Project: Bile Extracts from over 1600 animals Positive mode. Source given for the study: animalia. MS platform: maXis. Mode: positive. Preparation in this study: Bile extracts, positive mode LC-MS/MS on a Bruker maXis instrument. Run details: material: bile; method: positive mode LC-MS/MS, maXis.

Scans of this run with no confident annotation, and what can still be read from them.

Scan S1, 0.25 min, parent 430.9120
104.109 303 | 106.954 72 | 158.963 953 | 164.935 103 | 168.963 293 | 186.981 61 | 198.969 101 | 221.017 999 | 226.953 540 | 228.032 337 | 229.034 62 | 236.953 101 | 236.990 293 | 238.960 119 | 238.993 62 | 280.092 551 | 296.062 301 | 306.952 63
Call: Reads as inorganic or metal-containing ion. This scan alone may not settle the call. (p = 0.77)

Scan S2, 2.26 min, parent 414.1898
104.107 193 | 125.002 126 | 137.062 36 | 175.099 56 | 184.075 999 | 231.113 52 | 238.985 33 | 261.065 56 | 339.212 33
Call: Tentatively the lipid LPC 8:1;O2 (C16H32NO9P, [M+H]+). This scan alone may not settle the call. (p = 0.67).
Peak assignments: 231.113 = C11H20O3P+; 104.107 = C5H14NO+

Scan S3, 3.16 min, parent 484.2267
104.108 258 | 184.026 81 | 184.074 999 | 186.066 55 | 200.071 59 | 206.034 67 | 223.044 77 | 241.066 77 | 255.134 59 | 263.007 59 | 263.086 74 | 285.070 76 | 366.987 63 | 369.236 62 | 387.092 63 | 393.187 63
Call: Tentatively the lipid PC 12:1;O2 (C20H38NO10P, [M+H]+). This scan alone may not settle the call. (p = 0.70).
Peak assignments: 393.187 = C14H34O10P+; 255.134 = C10H24O5P+; 200.071 = C12H10NO2+; 184.074 = C5H15NO4P+; 104.108 = C5H14NO+

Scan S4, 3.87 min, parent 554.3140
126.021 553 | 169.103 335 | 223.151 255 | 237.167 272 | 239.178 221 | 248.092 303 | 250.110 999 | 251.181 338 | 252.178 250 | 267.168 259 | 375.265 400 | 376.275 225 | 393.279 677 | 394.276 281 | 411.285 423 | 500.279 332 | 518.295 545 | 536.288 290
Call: Ion formula probably C29H48NO7S+. (p = 0.55).
Peak assignments: 518.295 = C29H44NO5S+; 375.265 = C27H35O+; 252.178 = C15H26NS+; 250.110 = C10H20NO4S+; 248.092 = C13H14NO4+; 239.178 = C18H23+; 237.167 = C15H25S+; 223.151 = C14H23S+; 169.103 = C10H17S+; 126.021 = C2H8NO3S+

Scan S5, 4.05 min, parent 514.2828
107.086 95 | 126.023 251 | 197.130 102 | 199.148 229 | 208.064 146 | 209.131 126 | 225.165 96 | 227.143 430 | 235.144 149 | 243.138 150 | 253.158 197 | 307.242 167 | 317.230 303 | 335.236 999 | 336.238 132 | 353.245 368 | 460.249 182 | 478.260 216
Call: Tentatively 7-oxo-taurodeoxycholate, CC(CCC(=O)NCCS(=O)(=O)O)C1CCC2C3C(=O)CC4CC(O)CCC4(C)C3CC(O)C12C (C26H43NO7S, [M+H]+). Likely class: Steroids and steroid derivatives. (p = 0.69).
Candidates for C26H43NO7S [M+H]+, with the chance of each: 7-oxo-taurodeoxycholate, CC(CCC(=O)NCCS(=O)(=O)O)C1CCC2C3C(=O)CC4CC(O)CCC4(C)C3CC(O)C12C: 0.69; other: 0.31
Peak assignments: 478.260 = C26H40NO5S+; 353.245 = C24H33O2+; 335.236 = C24H31O+; 307.242 = C23H31+; 253.158 = C18H21O+; 243.138 = C16H19O2+; 227.143 = C16H19O+; 209.131 = C16H17+; 208.064 = C7H14NO4S+; 199.148 = C15H19+; 126.023 = C2H8NO3S+; 107.086 = C8H11+

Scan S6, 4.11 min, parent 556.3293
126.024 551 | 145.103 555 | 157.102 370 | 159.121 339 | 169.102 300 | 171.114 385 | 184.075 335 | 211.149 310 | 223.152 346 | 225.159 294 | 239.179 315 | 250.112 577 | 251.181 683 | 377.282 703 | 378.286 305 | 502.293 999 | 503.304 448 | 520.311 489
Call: Mass differences fit 2 H2O to 520.311. Small ions: 157.102 C12H13+. Formula: undetermined. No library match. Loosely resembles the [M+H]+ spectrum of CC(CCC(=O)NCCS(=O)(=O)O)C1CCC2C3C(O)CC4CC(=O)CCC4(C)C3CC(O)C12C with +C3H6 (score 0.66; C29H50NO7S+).

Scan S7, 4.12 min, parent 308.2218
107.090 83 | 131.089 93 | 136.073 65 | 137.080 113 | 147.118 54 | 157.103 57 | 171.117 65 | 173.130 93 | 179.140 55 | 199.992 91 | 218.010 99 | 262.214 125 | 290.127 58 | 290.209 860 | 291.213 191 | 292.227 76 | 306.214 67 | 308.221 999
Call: Likely formula C18H29NO3 ([M+H]+, ion C18H30NO3+). (p = 0.73).
Candidates for C18H29NO3 [M+H]+, with the chance of each: O=C(O)CC1(CN2CC3(CCCCC3)CC2=O)CCCCC1: 0.23; other: 0.77
Peak assignments: 290.209 = C18H28NO2+; 147.118 = C11H15+

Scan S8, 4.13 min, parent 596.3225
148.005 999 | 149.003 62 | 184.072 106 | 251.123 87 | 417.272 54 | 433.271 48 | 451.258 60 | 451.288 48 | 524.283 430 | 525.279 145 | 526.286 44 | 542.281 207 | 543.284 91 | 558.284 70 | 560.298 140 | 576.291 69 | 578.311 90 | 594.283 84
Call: Ion formula probably C29H51NNaO8S+. (p = 0.62).
Peak assignments: 578.311 = C29H49NNaO7S+; 251.123 = C12H20NaO4+; 184.072 = C10H11NNaO+; 149.003 = C6H6NaOS+

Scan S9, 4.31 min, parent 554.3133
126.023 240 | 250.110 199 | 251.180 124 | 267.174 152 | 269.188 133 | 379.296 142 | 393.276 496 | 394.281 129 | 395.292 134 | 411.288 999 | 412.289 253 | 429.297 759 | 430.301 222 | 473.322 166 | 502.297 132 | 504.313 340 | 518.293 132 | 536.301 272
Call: Ion formula probably C29H48NO7S+. (p = 0.80).
Peak assignments: 536.301 = C29H46NO6S+; 518.293 = C29H44NO5S+; 473.322 = C29H45O5+; 429.297 = C27H41O4+; 411.288 = C27H39O3+; 395.292 = C27H39O2+; 393.276 = C27H37O2+; 379.296 = C27H39O+; 269.188 = C19H25O+; 267.174 = C19H23O+; 251.180 = C19H23+; 126.023 = C2H8NO3S+

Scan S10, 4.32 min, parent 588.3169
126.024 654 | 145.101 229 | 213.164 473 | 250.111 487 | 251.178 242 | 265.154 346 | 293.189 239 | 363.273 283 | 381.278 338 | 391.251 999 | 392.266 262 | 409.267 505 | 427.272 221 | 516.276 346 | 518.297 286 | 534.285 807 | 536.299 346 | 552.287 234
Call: Ion formula probably C27H51NNaO9S+. Another ion of the same compound would help confirm this. (p = 0.75).
Peak assignments: 392.266 = C19H38NO7+; 391.251 = C20H39O5S+; 250.111 = C10H20NO4S+; 213.164 = C16H21+; 145.101 = C11H13+

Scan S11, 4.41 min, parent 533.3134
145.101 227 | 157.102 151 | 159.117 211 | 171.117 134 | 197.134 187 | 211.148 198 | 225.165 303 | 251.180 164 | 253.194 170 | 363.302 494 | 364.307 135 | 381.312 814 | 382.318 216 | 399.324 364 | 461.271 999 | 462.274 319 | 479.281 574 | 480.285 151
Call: Tentatively 5b-Cyprinol sulfate, CC(CCCC(CO)COS(=O)(=O)O)C1CCC2C3C(O)CC4CC(O)CCC4(C)C3CC(O)C12C or a related isomer (C27H48O8S, [M+H]+). Likely class: Steroids and steroid derivatives. (p = 0.66).
Peak assignments: 479.281 = C27H43O5S+; 461.271 = C27H41O4S+; 253.194 = C19H25+; 251.180 = C19H23+; 211.148 = C16H19+; 197.134 = C15H17+; 171.117 = C13H15+; 159.117 = C12H15+; 157.102 = C12H13+; 145.101 = C11H13+

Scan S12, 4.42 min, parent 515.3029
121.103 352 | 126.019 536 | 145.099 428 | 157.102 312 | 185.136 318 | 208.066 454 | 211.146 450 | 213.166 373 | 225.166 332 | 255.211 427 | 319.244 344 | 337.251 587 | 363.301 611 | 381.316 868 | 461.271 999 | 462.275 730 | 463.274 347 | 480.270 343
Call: Ion formula probably C27H47O7S+. (p = 0.80).
Peak assignments: 463.274 = C23H43O7S+; 461.271 = C27H41O4S+; 381.316 = C24H45OS+; 337.251 = C24H33O+; 255.211 = C19H27+; 213.166 = C13H25S+; 185.136 = C11H21S+; 157.102 = C12H13+

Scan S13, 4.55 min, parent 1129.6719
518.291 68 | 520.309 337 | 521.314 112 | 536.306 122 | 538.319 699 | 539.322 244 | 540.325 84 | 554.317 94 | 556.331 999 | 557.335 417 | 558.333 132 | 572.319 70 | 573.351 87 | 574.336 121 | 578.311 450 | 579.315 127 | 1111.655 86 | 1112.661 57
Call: Ion formula probably C58H101N2O15S2+. Another ion of the same compound would help confirm this. Much of the strong signal is not assigned to this ion.

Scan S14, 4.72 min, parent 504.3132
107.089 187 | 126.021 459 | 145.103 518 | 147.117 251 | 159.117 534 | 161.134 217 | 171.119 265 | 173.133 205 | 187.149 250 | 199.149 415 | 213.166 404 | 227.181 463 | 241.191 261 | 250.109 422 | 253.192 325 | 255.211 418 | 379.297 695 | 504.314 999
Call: Small ions: 159.117 C12H15+, 147.117 C11H15+. Formula: undetermined. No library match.

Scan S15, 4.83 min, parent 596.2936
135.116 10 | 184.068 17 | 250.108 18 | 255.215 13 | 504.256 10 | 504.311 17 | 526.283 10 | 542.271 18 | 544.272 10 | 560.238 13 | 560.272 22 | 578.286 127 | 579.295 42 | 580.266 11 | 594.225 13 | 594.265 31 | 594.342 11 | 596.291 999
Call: Mass differences fit H2O to 578.286, 2 H2O to 560.272. Candidate ion formulas, none certain: C32H42N3O8+ (65% of fragment height); C30H43N3NaO8+ (69% of fragment height). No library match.

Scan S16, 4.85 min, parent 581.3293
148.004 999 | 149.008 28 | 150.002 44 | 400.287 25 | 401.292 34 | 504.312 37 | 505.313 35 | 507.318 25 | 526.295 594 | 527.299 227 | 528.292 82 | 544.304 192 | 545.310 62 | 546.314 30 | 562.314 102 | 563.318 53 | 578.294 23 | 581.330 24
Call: Likely formula C29H51NO7S ([M+Na]+, ion C29H51NNaO7S+). Likely class: Steroids and steroid derivatives. What was isolated is the M+1 isotope of that ion. (p = 0.92)

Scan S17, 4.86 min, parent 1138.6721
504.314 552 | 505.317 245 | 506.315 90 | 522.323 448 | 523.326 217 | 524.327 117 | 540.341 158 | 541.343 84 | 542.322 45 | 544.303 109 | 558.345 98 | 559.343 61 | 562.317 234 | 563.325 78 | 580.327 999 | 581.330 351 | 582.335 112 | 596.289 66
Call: Ion formula probably C58H102N2NaO14S2+. What was isolated is the M+1 isotope of that ion.

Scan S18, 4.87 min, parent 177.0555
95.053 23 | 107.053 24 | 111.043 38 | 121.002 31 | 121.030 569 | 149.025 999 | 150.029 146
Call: Ion formula probably C10H9O3+. This scan alone may not settle the call. Much of the strong signal is not assigned to this ion.

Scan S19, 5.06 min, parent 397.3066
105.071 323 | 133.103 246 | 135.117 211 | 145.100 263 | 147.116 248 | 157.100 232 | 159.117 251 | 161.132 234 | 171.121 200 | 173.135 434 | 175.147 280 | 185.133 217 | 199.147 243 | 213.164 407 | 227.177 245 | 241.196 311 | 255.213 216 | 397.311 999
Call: Ion formula probably C27H41O2+. This scan alone may not settle the call. (p = 0.87).
Peak assignments: 397.311 = precursor; 255.213 = C19H27+; 241.196 = C18H25+; 227.177 = C17H23+; 213.164 = C16H21+; 199.147 = C15H19+; 185.133 = C14H17+; 175.147 = C13H19+; 161.132 = C12H17+; 159.117 = C12H15+; 157.100 = C12H13+; 147.116 = C11H15+; 145.100 = C11H13+; 135.117 = C10H15+; 133.103 = C10H13+; 105.071 = C8H9+

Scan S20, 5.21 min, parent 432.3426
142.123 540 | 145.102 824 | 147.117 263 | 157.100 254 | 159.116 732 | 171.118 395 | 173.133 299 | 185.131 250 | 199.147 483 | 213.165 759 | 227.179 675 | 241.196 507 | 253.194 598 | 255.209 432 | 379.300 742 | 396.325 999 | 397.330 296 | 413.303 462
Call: Ion formula probably C27H46NO3+. Likely class: Steroids and steroid derivatives. (p = 0.82).
Peak assignments: 396.325 = C27H42NO+; 379.300 = C27H39O+; 255.209 = C19H27+; 241.196 = C18H25+; 227.179 = C17H23+; 213.165 = C16H21+; 199.147 = C15H19+; 185.131 = C14H17+; 173.133 = C13H17+; 171.118 = C13H15+; 159.116 = C12H15+; 157.100 = C12H13+; 147.117 = C11H15+; 145.102 = C11H13+; 142.123 = C8H16NO+

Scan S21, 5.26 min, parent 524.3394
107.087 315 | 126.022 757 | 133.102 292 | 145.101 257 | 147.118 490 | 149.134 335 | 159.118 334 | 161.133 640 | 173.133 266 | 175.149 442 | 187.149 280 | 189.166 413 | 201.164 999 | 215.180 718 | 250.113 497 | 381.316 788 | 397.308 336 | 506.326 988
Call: Tentatively 3alpha,7alpha-dihydroxy-5beta-cholestan-26-oyl taurine, CC(CCCC(C)C1CCC2C3C(O)CC4CC(O)CCC4(C)C3CCC12C)C(=O)NCCS(=O)(=O)O or a related isomer (C29H51NO6S, [M+H-H2O]+). Likely class: Steroids and steroid derivatives. (p = 0.51).
Candidates for C29H51NO6S [M+H-H2O]+, with the chance of each: 3alpha,7alpha-dihydroxy-5beta-cholestan-26-oyl taurine, CC(CCCC(C)C1CCC2C3C(O)CC4CC(O)CCC4(C)C3CCC12C)C(=O)NCCS(=O)(=O)O: 0.41; other: 0.59
Peak assignments: 506.326 = C29H48NO4S+; 397.308 = C27H41O2+; 250.113 = C10H20NO4S+; 215.180 = C16H23+; 201.164 = C15H21+; 189.166 = C11H25S+; 187.149 = C14H19+; 175.149 = C13H19+; 173.133 = C13H17+; 161.133 = C12H17+; 159.118 = C12H15+; 149.134 = C11H17+; 147.118 = C11H15+; 145.101 = C11H13+; 133.102 = C10H13+; 126.022 = C2H8NO3S+; 107.087 = C8H11+

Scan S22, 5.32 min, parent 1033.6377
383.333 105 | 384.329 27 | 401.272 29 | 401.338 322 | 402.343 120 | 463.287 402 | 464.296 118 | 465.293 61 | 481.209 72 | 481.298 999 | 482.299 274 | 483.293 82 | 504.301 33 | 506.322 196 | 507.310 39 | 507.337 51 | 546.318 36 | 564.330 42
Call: Ion formula probably C54H97O14S2+. Likely class: Steroids and steroid derivatives. (p = 0.83).
Peak assignments: 401.338 = C27H45O2+

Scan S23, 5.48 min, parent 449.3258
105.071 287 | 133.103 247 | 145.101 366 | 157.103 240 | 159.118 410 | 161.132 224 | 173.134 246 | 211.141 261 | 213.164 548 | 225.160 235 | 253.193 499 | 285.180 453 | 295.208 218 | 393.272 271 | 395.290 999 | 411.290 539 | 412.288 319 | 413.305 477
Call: The ion is C27H45O5+. Much of the strong signal is not assigned to this ion.

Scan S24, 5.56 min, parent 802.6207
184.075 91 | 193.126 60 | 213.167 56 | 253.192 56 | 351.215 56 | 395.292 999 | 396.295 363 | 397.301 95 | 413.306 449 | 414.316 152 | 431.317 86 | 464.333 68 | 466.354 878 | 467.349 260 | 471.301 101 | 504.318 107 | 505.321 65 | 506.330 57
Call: [2M+NH4]+ of C24H40O4; probably Deoxycholic acid, CC(CCC(=O)O)C1CCC2C3CCC4CC(O)CCC4(C)C3CC(O)C12C or a near isomer. Likely class: Steroids and steroid derivatives. Another ion of the same compound would help confirm this. (p = 0.82).
Peak assignments: 467.349 = C31H47O3+; 466.354 = C27H48NO5+; 431.317 = C27H43O4+; 414.316 = C30H40N+; 413.306 = C27H41O3+; 395.292 = C27H39O2+; 351.215 = C20H31O5+; 184.075 = C12H10NO+

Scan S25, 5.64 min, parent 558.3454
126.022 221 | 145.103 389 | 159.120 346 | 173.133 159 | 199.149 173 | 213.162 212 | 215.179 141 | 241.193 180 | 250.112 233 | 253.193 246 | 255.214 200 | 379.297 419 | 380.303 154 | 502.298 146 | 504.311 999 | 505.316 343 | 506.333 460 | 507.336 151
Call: Tentatively CC(CCCC(C)C1CCC2C3C(O)CC4CC(O)CCC4(C)C3CC(O)C12C)C(=O)NCCS(=O)(=O)O or a related isomer (C29H51NO7S, [M+H]+). Likely class: Steroids and steroid derivatives. (p = 0.51).
Candidates for C29H51NO7S [M+H]+, with the chance of each: CC(CCCC(C)C1CCC2C3C(O)CC4CC(O)CCC4(C)C3CC(O)C12C)C(=O)NCCS(=O)(=O)O: 0.26; CC(CCCC(C)C1C(O)CC2C3C(O)CC4CC(O)CCC4(C)C3CCC21C)C(=O)NCCS(=O)(=O)O (in silico): 0.06; CC(CCCC(C)C1CCC2C3C(O)CC4CC(O)CC(O)C4(C)C3CCC12C)C(=O)NCCS(=O)(=O)O: 0.05; other: 0.63
Peak assignments: 379.297 = C27H39O+; 255.214 = C16H31S+; 253.193 = C19H25+; 250.112 = C10H20NO4S+; 241.193 = C18H25+; 215.179 = C16H23+; 199.149 = C15H19+; 173.133 = C13H17+; 159.120 = C9H19S+; 145.103 = C11H13+; 126.022 = C2H8NO3S+
